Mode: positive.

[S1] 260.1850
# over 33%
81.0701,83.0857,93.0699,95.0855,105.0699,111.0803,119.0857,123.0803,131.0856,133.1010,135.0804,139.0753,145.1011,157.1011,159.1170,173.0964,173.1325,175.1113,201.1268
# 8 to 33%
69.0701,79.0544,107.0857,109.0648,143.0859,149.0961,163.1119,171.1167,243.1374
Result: Tentative composition C13H26NO4+. Estimated probability 0.54. Observed at 3.7 min.
Annotated peaks: 175.1113 C12H15O+; 171.1167 C13H15+; 163.1119 C11H15O+; 159.1170 C12H15+; 157.1011 C12H13+; 149.0961 C10H13O+; 145.1011 C11H13+; 143.0859 C11H11+; 139.0753 C8H11O2+; 131.0856 C10H11+; 119.0857 C9H11+; 111.0803 C7H11O+; 109.0648 C7H9O+; 107.0857 C8H11+; 105.0699 C8H9+; 95.0855 C7H11+; 93.0699 C7H9+; 83.0857 C6H11+; 81.0701 C6H9+; 79.0544 C6H7+; 69.0701 C5H9+

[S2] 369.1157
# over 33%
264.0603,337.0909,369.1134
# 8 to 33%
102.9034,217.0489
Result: Tentative composition C15H22NaO9+. A better scan would help confirm this. Observed at 1.5 min.

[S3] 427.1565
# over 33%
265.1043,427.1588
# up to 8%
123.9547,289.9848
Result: C18H28NaO10+; most likely C18H28O10 as [M+Na]+. No structure assigned. Estimated probability 0.73. Observed at 1.1 min.
Annotated peaks: 427.1588 C18H28NaO10+ precursor; 265.1043 C12H18NaO5+

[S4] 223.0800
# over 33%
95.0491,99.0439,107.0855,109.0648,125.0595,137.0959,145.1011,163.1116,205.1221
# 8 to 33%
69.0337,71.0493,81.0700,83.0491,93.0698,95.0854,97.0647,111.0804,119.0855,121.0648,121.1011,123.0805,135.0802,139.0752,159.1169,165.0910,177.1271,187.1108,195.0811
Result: Small ions: 165.0910 C10H13O2+, 163.1116 C11H15O+, 159.1169 C12H15+, 145.1011 C11H13+, 139.0752 C8H11O2+, 137.0959 C9H13O+, 125.0595 C7H9O2+, 121.0648 C8H9O+, 119.0855 C9H11+, 111.0804 C7H11O+, 109.0648 C7H9O+, 107.0855 C8H11+, 99.0439 C5H7O2+, 97.0647 C6H9O+, 95.0854 C7H11+, 95.0491 C6H7O+, 93.0698 C7H9+, 83.0491 C5H7O+, 81.0700 C6H9+, 71.0493 C4H7O+, 69.0337 C4H5O+. No formula scored well. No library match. Observed at 3.5 min.

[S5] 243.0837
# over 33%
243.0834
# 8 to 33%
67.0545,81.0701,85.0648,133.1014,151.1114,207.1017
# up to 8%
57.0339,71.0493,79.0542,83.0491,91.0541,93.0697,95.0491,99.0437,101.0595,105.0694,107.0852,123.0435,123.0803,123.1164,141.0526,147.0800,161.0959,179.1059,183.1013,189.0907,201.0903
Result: Small ions: 105.0694 C8H9+, 101.0595 C5H9O2+, 99.0437 C5H7O2+, 93.0697 C7H9+, 91.0541 C7H7+, 85.0648 C5H9O+, 83.0491 C5H7O+, 81.0701 C6H9+, 79.0542 C6H7+, 71.0493 C4H7O+, 67.0545 C5H7+, 57.0339 C3H5O+. No formula scored well. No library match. Observed at 2.8 min.

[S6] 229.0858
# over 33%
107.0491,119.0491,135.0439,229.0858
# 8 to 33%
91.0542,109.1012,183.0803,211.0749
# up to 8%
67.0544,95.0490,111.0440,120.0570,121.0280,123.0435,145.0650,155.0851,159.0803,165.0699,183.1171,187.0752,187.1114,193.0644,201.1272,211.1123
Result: [M+H]+ of C14H12O3, probably O=C1C=C(C=Cc2ccc(O)cc2)C=C(O)C1. Likely class: Stilbenes. Estimated probability 0.74. Observed at 2.9 min.
Annotated peaks: 229.0858 C14H13O3+ precursor; 211.0749 C14H11O2+; 187.0752 C12H11O2+; 183.0803 C13H11O+; 165.0699 C13H9+; 159.0803 C11H11O+; 155.0851 C12H11+; 145.0650 C10H9O+; 135.0439 C8H7O2+; 123.0435 C7H7O2+; 121.0280 C7H5O2+; 119.0491 C8H7O+; 111.0440 C6H7O2+; 107.0491 C7H7O+; 91.0542 C7H7+ benzyl/tropylium; 67.0544 C5H7+
Possible structures for C14H12O3 [M+H]+ (probability): O=C1C=C(C=Cc2ccc(O)cc2)C=C(O)C1 (74%); something else (26%)

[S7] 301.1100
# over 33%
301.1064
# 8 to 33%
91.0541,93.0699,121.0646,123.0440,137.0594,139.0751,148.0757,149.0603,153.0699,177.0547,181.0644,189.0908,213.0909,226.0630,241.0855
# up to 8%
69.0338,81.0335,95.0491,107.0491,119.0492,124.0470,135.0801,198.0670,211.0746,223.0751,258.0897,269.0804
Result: Small ions: 153.0699 C12H9+, 123.0440 C7H7O2+, 121.0646 C8H9O+, 107.0491 C7H7O+, 95.0491 C6H7O+, 93.0699 C7H9+, 91.0541 C7H7+, 81.0335 C5H5O+, 69.0338 C4H5O+. Tentative formulas, best first: C17H18ClN2O+ (66% of fragment height). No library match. Observed at 3.6 min.

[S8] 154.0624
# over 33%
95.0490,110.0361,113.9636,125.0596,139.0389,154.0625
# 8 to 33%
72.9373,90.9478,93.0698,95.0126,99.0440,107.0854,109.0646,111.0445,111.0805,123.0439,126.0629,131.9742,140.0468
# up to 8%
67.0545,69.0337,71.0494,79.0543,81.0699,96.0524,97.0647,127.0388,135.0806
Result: Small ions: 139.0389 C7H7O3+, 127.0388 C6H7O3+, 125.0596 C7H9O2+, 123.0439 C7H7O2+, 109.0646 C7H9O+, 99.0440 C5H7O2+, 97.0647 C6H9O+, 95.0490 C6H7O+, 95.0126 C5H3O2+, 93.0698 C7H9+, 81.0699 C6H9+, 79.0543 C6H7+, 71.0494 C4H7O+, 69.0337 C4H5O+. Tentative formulas, best first: C4H13NO3P+ (63% of fragment height). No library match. Observed at 2.1 min.

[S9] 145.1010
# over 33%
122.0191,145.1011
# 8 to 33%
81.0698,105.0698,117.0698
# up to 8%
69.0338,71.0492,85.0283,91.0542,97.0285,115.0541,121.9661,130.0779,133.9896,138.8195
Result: Composition C11H13+; not identified further. Observed at 2.2 min.

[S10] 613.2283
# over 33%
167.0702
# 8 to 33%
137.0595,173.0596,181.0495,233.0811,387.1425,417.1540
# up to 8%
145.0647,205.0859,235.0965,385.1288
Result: Tentative composition C32H37O12+. Likely class: Furanoid lignans. Estimated probability 0.82. Observed at 3.6 min.
Annotated peaks: 417.1540 C22H25O8+; 387.1425 C21H23O7+; 385.1288 C21H21O7+; 235.0965 C13H15O4+; 233.0811 C13H13O4+; 205.0859 C12H13O3+; 181.0495 C9H9O4+; 173.0596 C11H9O2+; 167.0702 C9H11O3+; 145.0647 C10H9O+; 137.0595 C8H9O2+

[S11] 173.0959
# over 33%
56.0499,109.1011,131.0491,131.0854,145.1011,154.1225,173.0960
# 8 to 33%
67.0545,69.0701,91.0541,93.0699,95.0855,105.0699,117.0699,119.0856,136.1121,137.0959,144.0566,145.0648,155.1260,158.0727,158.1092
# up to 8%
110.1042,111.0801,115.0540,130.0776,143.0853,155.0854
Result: Tentative composition C12H13O+. Estimated probability 0.89. Observed at 2.6 min.
Annotated peaks: 173.0960 C12H13O+ precursor; 158.0727 C11H10O+•; 155.0854 C12H11+; 145.1011 C11H13+; 145.0648 C10H9O+; 144.0566 C10H8O+•; 143.0853 C11H11+; 131.0854 C10H11+; 131.0491 C9H7O+; 119.0856 C9H11+; 117.0699 C9H9+; 115.0540 C9H7+; 105.0699 C8H9+; 93.0699 C7H9+; 91.0541 C7H7+; 69.0701 C5H9+; 67.0545 C5H7+

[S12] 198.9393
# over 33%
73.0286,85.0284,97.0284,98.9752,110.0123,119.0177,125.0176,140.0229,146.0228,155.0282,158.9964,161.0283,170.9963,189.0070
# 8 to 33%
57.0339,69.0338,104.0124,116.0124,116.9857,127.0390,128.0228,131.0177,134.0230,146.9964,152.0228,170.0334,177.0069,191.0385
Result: No formula scored well. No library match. Observed at 0.3 min.

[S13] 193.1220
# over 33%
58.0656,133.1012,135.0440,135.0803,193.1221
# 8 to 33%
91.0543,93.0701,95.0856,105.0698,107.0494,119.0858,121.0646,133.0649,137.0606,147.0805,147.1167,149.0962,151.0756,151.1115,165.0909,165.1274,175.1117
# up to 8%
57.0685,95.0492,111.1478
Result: [M+H-H2O]+ of C12H18O3; a weak lead is Jasmonic acid, CCC=CCC1C(=O)CCC1CC(=O)O or something close to it. Estimated probability 0.62. Observed at 1.0 min.
Annotated peaks: 193.1221 C12H17O2+ precursor; 175.1117 C12H15O+; 165.1274 C11H17O+; 165.0909 C10H13O2+; 151.1115 C10H15O+; 151.0756 C9H11O2+; 149.0962 C10H13O+; 147.1167 C11H15+; 147.0805 C10H11O+; 137.0606 C8H9O2+; 135.0440 C8H7O2+; 133.0649 C9H9O+; 121.0646 C8H9O+; 119.0858 C9H11+; 107.0494 C7H7O+; 105.0698 C8H9+; 95.0856 C7H11+; 95.0492 C6H7O+; 93.0701 C7H9+; 91.0543 C7H7+
Possible structures for C12H18O3 [M+H-H2O]+ (probability): Jasmonic acid, CCC=CCC1C(=O)CCC1CC(=O)O (13%); something else (87%)

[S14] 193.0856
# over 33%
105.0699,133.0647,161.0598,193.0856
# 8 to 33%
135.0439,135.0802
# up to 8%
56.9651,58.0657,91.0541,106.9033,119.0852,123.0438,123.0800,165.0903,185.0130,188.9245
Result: [M+H-H2O]+ of C11H14O4; probably Sinapyl alcohol, COc1cc(C=CCO)cc(OC)c1O or a near isomer. Likely class: Phenols. Estimated probability 0.71. Observed at 0.7 min.
Annotated peaks: 193.0856 C11H13O3+ precursor; 165.0903 C10H13O2+; 161.0598 C10H9O2+; 135.0439 C8H7O2+; 133.0647 C9H9O+; 123.0438 C7H7O2+; 119.0852 C9H11+; 105.0699 C8H9+; 91.0541 C7H7+
Possible structures for C11H14O4 [M+H-H2O]+ (probability): Sinapyl alcohol, COc1cc(C=CCO)cc(OC)c1O (17%); something else (83%)

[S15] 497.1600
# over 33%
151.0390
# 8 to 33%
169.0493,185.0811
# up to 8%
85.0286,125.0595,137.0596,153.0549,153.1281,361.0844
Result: Small ions: 169.0493 C8H9O4+, 153.0549 C8H9O3+. No formula scored well. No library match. Observed at 2.9 min.

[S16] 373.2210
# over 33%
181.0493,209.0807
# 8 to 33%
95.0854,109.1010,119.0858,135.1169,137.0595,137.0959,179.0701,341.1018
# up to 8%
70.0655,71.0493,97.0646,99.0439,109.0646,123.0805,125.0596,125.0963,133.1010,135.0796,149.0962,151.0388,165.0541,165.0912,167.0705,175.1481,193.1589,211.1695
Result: Small ions: 167.0705 C9H11O3+, 137.0959 C9H13O+, 135.1169 C10H15+, 119.0858 C9H11+, 109.1010 C8H13+, 109.0646 C7H9O+, 95.0854 C7H11+, 71.0493 C4H7O+. No formula scored well. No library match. Observed at 3.3 min.

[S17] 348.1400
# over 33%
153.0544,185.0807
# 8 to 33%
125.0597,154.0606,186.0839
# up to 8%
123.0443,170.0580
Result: Small ions: 153.0544 C8H9O3+, 125.0597 C7H9O2+. Tentative formulas, best first: C13H22N3O8+ (66% of fragment height). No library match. Observed at 2.1 min.

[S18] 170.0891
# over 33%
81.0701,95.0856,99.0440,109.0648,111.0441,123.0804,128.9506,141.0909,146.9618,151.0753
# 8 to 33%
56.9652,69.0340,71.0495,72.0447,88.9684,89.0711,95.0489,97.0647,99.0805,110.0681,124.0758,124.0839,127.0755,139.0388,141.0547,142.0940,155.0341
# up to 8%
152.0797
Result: Composition C9H13O3+; not identified further. What was isolated is the M+1 isotope of that ion. Estimated probability 0.95. Observed at 0.8 min.

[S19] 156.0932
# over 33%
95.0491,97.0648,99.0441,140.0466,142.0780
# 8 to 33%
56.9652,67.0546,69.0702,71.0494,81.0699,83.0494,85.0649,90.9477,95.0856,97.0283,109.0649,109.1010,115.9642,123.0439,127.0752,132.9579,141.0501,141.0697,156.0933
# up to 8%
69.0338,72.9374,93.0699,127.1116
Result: Small ions: 141.0697 C11H9+. No formula scored well. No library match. Observed at 2.4 min.

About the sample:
Organism or sample type: Homo sapiens
Mass spectrometer: Q Exactive
Material: stool
Treatment: sleep restriction/sleep loss
Method: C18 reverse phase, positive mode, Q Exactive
Extract: ethanol-water (9:1)
Time: visit 1
Project: ONR Primary - Stool
